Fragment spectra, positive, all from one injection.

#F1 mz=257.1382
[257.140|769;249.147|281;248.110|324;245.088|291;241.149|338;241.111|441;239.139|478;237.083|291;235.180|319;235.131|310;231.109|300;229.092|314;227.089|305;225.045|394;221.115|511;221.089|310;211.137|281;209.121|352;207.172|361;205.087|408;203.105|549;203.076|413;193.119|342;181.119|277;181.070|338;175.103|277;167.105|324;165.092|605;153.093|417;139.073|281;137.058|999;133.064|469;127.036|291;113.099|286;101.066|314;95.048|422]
Best ion formula, uncertain: C13H21O5+. Much of the strong signal is not assigned to this ion. RT = 2.6 min

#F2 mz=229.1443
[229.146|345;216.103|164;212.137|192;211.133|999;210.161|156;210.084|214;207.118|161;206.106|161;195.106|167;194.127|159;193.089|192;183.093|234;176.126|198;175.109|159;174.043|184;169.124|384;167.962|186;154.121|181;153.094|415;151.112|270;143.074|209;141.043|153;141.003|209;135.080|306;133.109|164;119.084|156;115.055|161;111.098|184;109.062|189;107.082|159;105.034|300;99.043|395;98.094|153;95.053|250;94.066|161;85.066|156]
Best ion formula, uncertain: C12H21O4+. Much of the strong signal is not assigned to this ion. RT = 2.6 min

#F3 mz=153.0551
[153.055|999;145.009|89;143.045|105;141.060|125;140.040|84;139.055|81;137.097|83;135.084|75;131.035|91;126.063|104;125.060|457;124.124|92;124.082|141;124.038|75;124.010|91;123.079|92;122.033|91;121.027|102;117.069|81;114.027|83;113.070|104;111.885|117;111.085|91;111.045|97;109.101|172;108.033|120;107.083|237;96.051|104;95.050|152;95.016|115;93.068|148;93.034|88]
The ion is C8H9O3+. RT = 2.6 min

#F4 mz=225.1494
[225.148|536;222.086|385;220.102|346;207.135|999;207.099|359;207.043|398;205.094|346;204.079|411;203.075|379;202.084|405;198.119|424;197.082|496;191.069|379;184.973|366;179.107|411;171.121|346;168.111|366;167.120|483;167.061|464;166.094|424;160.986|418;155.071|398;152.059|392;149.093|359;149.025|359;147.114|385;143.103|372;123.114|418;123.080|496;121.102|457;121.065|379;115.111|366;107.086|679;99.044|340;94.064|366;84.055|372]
Best ion formula, uncertain: C13H21O3+. Much of the strong signal is not assigned to this ion. RT = 2.7 min

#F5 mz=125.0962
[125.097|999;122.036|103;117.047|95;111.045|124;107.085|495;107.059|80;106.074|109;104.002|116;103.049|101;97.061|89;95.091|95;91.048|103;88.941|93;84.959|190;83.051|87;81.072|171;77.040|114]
The ion is C8H13O+. RT = 2.7 min

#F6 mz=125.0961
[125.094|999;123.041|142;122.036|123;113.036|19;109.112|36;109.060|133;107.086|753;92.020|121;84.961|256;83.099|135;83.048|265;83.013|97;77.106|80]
Neutral losses: H2O to 107.086, C3H6 to 83.048. Small ions: 107.086 C8H11+. RT = 2.7 min

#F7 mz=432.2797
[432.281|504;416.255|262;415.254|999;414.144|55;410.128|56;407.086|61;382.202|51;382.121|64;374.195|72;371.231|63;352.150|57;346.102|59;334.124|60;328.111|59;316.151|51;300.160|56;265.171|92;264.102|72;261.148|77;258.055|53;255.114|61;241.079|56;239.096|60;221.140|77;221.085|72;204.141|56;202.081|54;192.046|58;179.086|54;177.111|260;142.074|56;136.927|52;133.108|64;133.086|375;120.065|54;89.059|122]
Likely Nonaethylene glycol, OCCOCCOCCOCCOCCOCCOCCOCCOCCO (C18H38O10, [M+NH4]+). Likely class: Organooxygen compounds. This scan alone may not settle the call. (p = 0.79). RT = 2.7 min.
Peak assignments: 432.281 precursor; 415.254 C18H39O10+; 371.231 C16H35O9+ (*OCCOCCOCCOCCOCCOCCOCCOCCO); 221.140 C10H21O5+ (*CCOCCOCCOCCOCCO); 179.086 C14H11+; 177.111 C8H17O4+ (*CCOCCOCCOCCO); 133.086 C6H13O3+ (*CCOCCOCCO); 89.059 C4H9O2+ (*CCOCCO)
Candidates for C18H38O10 [M+NH4]+, with the chance of each: Nonaethylene glycol, OCCOCCOCCOCCOCCOCCOCCOCCOCCO: 79%; something else: 21%

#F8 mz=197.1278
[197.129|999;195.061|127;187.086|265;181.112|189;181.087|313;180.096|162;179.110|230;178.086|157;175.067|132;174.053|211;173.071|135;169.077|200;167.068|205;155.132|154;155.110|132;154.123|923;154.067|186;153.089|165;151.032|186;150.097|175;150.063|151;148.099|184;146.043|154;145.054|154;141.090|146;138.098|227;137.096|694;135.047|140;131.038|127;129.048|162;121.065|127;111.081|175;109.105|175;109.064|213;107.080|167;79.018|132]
Best ion formula, uncertain: C10H17N2O2+. This scan alone may not settle the call. Much of the strong signal is not assigned to this ion. RT = 2.8 min

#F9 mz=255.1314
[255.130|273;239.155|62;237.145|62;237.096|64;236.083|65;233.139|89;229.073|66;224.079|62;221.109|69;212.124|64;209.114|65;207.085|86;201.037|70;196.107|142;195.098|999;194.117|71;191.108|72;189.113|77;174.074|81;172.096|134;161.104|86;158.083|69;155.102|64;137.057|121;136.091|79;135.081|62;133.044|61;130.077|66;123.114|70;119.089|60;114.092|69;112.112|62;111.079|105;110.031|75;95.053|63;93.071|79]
Small ions: 112.112 C7H14N+. RT = 2.8 min

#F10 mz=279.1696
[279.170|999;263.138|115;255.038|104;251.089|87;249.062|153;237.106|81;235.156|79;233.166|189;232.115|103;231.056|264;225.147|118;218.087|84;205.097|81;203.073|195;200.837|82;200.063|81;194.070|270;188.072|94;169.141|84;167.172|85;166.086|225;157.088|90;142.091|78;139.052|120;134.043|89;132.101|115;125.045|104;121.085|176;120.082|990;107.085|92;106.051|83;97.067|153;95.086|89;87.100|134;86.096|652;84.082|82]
Likely formula C15H22N2O3 ([M+H]+, ion C15H23N2O3+). Likely class: Carboxylic acids and derivatives. (p = 0.79). RT = 2.8 min.
Peak assignments: 279.170 precursor; 263.138 C14H19N2O3+; 233.166 C14H21N2O+; 225.147 C13H21O3+; 205.097 C11H13N2O2+; 166.086 C9H12NO2+; 132.101 C6H14NO2+; 120.082 C8H10N+; 107.085 C8H11+; 106.051 C3H8NO3+; 95.086 C7H11+; 86.096 C5H12N+; 84.082 C5H10N+
Candidates for C15H22N2O3 [M+H]+, with the chance of each: H-Leu-Phe-OH, CC(C)CC(N)C(=O)NC(Cc1ccccc1)C(=O)O: 18%; H-Ile-Phe, CCC(C)C(N)C(=O)NC(Cc1ccccc1)C(=O)O: 9%; something else: 73%

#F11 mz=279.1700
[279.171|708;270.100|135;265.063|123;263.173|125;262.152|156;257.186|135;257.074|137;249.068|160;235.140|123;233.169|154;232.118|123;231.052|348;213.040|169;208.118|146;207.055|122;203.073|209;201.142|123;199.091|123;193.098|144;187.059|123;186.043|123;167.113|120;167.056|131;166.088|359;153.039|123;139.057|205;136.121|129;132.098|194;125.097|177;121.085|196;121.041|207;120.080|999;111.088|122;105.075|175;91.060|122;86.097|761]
Likely formula C15H22N2O3 ([M+H]+, ion C15H23N2O3+). RT = 2.9 min

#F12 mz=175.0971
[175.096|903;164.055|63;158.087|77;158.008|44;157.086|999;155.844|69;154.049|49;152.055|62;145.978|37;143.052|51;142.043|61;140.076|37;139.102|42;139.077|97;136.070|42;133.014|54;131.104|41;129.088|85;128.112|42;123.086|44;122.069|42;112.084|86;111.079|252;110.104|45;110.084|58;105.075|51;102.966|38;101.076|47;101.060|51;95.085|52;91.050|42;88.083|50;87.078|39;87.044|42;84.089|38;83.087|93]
Likely Suberic acid, O=C(O)CCCCCCC(=O)O (C8H14O4, [M+H]+). Likely class: Fatty Acyls. This scan alone may not settle the call. (p = 0.73). RT = 2.9 min.
Peak assignments: 175.096 precursor; 157.086 C8H13O3+; 139.077 C8H11O2+; 111.079 C7H11O+; 101.060 C5H9O2+ (*CCCCC(=O)O); 95.085 C7H11+; 87.044 C4H7O2+ (*CCCC(=O)O)
Candidates for C8H14O4 [M+H]+, with the chance of each: Suberic acid, O=C(O)CCCCCCC(=O)O: 73%; something else: 27%

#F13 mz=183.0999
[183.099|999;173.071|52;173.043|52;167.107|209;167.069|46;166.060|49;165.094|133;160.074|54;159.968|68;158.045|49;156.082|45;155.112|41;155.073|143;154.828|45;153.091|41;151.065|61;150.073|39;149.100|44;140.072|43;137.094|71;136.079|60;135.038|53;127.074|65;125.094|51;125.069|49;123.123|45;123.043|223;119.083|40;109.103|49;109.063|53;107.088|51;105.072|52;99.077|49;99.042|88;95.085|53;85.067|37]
Best ion formula, uncertain: C8H16NaO3+. RT = 2.9 min

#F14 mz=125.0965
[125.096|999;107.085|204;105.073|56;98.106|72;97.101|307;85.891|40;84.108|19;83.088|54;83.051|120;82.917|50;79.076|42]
The ion is C8H13O+. This scan alone may not settle the call. (p = 0.96). RT = 3.0 min.
Peak assignments: 125.096 precursor; 107.085 C8H11+; 97.101 C7H13+
Candidates for C8H12O [M+H]+, with the chance of each: 2,5,5-trimethylcyclopent-2-en-1-one, CC1=CCC(C)(C)C1=O: 4%; 2,3-Dimethyl-2-cyclohexen-1-one, CC1=C(C)C(=O)CCC1: 3%; 3,5-dimethylhexa-2,4-dienal, CC(C)=CC(C)=CC=O: 3%; CC1=C(C=O)C(C)CC1 (in silico): 3%; something else: 87%

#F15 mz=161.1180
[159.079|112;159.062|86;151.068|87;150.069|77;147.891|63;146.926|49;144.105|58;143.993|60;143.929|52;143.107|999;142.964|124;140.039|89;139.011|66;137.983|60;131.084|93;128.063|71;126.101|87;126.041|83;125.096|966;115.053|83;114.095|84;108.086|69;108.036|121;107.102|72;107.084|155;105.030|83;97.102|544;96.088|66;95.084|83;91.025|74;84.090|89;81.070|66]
Likely formula C8H16O3 ([M+H]+, ion C8H17O3+). This scan alone may not settle the call. (p = 0.92). RT = 3.0 min.
Peak assignments: 143.107 C8H15O2+; 125.096 C8H13O+; 97.102 C7H13+; 81.070 C6H9+
Candidates for C8H16O3 [M+H]+, with the chance of each: 3-Hydroxyoctanoic acid, CCCCCC(O)CC(=O)O: 23%; 8-Hydroxyoctanoic acid, O=C(O)CCCCCCCO: 16%; 7-Hydroxyoctanoic acid, CC(O)CCCCCC(=O)O: 9%; something else: 52%

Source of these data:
Species: Homo sapiens
MS platform: maXis (Bruker Daltonics maXis series)
Preparation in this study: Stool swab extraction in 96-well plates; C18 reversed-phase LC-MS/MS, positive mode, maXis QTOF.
This injection: material: human stool
Title: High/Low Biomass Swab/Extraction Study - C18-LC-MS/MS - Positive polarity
